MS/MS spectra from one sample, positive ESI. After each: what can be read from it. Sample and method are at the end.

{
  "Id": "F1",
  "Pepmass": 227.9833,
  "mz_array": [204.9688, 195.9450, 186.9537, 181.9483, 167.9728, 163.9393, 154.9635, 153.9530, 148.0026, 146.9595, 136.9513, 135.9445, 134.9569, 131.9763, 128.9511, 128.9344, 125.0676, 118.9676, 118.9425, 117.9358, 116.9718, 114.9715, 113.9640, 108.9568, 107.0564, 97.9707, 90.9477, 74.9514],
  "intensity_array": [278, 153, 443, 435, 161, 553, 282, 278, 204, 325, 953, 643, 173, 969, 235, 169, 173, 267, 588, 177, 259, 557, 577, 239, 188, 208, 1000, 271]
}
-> Likely inorganic or metal-containing ion. Confidence 0.80. RT 11.5 min.

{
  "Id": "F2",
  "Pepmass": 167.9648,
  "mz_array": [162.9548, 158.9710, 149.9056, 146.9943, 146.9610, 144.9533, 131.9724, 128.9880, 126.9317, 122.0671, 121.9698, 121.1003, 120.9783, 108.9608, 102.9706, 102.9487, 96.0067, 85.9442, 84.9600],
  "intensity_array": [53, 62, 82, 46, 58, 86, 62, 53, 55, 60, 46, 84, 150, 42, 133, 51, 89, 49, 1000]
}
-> Likely inorganic or metal-containing ion. Confidence 0.80. RT 11.6 min.

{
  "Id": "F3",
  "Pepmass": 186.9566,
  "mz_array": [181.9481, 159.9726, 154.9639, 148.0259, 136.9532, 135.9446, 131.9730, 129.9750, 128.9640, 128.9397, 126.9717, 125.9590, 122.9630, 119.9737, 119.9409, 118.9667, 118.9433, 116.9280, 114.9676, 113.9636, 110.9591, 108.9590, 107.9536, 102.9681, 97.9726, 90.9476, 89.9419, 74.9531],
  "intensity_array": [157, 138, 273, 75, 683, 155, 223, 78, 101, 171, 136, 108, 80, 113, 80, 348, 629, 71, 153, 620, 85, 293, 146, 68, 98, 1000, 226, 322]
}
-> Likely inorganic or metal-containing ion. Confidence 0.80. RT 11.6 min.

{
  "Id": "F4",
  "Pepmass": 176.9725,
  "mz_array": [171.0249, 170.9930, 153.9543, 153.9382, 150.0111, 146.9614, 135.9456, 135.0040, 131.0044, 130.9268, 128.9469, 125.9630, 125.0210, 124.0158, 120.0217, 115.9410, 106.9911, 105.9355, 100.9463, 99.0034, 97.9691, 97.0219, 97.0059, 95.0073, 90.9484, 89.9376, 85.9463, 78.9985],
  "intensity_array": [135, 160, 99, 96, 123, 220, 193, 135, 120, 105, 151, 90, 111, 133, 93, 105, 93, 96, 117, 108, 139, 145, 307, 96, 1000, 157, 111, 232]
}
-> Precursor loses CH2O to 146.9614, HPO3 to 97.0059. RT 11.7 min.

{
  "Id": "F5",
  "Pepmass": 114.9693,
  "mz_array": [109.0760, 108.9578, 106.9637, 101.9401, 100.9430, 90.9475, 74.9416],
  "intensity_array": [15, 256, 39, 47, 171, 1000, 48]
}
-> Likely inorganic or metal-containing ion. Confidence 0.80. RT 11.8 min.

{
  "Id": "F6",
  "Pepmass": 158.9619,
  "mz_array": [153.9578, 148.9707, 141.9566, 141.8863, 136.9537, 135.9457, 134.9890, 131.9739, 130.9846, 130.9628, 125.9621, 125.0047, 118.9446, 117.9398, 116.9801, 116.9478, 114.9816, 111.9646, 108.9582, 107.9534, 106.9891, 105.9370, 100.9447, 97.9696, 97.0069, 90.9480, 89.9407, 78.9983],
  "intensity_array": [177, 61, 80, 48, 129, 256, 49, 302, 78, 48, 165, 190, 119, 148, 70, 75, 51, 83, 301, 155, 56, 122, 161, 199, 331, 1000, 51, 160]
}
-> Likely inorganic or metal-containing ion. Confidence 0.80. RT 11.8 min.

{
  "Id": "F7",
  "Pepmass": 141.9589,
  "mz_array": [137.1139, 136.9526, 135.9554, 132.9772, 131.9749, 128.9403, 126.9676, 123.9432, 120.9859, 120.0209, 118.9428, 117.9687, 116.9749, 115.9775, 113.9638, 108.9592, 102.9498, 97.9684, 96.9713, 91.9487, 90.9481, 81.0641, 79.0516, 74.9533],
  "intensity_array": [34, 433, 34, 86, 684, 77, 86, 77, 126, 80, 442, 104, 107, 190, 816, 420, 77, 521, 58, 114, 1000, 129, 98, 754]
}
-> Likely inorganic or metal-containing ion. Confidence 0.80. RT 12.0 min.

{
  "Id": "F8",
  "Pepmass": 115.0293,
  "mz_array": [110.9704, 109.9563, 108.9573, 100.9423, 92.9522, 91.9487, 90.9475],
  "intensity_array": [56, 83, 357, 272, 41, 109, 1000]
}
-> Likely inorganic or metal-containing ion. Confidence 0.80. RT 12.0 min.

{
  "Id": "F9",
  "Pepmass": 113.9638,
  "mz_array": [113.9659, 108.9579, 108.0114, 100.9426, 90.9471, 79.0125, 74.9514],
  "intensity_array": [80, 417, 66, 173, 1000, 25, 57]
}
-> Likely inorganic or metal-containing ion. Confidence 0.80. RT 12.0 min.

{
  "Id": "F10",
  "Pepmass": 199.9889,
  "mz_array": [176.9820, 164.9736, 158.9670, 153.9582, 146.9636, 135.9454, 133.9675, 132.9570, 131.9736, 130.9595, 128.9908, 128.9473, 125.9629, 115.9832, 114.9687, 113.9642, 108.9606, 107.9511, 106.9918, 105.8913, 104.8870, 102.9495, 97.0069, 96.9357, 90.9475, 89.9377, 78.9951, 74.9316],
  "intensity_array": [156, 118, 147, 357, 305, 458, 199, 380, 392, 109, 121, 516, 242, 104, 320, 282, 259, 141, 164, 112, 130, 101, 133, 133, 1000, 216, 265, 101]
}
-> Likely inorganic or metal-containing ion. This scan alone may not settle the call. Confidence 0.78. RT 12.1 min.

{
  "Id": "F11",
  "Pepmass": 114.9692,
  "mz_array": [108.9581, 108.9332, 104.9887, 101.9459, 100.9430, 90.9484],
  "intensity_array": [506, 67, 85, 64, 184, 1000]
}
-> Likely inorganic or metal-containing ion. Confidence 0.80. RT 12.1 min.

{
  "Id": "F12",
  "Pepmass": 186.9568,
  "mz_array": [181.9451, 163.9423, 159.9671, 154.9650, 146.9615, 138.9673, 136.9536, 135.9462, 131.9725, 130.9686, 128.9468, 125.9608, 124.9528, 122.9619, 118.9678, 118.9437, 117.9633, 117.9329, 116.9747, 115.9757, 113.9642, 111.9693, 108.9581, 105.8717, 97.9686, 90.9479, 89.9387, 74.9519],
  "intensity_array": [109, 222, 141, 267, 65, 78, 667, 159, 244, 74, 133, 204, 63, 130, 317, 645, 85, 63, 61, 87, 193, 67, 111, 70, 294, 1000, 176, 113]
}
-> Likely inorganic or metal-containing ion. Confidence 0.80. RT 12.1 min.

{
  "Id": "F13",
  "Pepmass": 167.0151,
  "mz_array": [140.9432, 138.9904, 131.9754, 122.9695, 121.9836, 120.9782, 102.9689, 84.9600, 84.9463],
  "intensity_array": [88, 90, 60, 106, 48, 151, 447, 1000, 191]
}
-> Likely inorganic or metal-containing ion. Confidence 0.80. RT 12.2 min.

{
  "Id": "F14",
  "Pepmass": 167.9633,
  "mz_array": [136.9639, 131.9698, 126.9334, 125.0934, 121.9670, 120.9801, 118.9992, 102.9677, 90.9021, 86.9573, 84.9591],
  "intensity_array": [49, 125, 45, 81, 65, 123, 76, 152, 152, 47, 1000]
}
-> Likely inorganic or metal-containing ion. Confidence 0.80. RT 12.2 min.

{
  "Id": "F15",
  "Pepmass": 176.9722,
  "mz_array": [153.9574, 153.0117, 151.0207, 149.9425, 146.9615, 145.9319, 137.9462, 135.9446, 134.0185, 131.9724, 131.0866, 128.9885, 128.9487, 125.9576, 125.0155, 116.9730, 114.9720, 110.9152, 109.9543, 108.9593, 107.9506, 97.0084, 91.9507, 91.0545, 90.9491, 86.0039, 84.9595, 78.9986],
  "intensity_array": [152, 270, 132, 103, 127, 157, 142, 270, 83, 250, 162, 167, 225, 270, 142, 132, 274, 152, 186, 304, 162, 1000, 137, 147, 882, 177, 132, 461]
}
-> Precursor loses CH2O to 146.9615. RT 12.3 min.

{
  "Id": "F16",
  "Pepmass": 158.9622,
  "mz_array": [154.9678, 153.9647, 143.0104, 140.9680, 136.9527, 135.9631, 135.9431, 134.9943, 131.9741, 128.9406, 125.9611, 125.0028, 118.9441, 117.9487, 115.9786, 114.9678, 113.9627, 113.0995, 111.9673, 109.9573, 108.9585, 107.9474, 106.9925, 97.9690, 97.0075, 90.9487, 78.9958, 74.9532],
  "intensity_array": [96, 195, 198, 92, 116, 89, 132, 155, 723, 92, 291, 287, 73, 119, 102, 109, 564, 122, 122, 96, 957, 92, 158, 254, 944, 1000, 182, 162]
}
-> Likely inorganic or metal-containing ion. Confidence 0.80. RT 12.3 min.

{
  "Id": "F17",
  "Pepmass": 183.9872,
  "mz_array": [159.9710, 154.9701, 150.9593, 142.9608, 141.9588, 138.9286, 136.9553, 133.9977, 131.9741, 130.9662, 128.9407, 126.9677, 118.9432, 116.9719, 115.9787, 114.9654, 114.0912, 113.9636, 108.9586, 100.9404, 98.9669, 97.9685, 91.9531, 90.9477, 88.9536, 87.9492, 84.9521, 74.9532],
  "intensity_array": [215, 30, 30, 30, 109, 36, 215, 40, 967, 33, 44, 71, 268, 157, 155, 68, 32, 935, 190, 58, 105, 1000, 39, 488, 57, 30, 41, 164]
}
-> Likely inorganic or metal-containing ion. Confidence 0.80. RT 12.4 min.

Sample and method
Instrument: maXis
Preparation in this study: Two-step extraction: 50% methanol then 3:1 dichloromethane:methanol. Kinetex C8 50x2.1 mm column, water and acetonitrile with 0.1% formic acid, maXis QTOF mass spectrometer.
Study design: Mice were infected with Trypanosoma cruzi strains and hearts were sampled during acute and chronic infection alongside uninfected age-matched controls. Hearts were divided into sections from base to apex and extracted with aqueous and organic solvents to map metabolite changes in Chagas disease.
Run type: pooled QC
Study: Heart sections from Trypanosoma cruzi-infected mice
